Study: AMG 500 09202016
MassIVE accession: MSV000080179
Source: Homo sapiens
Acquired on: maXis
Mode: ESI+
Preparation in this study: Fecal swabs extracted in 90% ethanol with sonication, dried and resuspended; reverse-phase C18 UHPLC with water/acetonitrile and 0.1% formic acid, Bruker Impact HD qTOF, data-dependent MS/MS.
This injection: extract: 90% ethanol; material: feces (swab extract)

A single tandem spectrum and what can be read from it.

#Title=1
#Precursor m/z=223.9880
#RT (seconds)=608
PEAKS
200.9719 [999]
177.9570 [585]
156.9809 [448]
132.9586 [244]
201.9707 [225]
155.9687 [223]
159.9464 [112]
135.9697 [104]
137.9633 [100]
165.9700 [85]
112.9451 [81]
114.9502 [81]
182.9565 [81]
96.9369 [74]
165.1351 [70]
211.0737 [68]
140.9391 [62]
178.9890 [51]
Reads as inorganic or metal-containing ion.
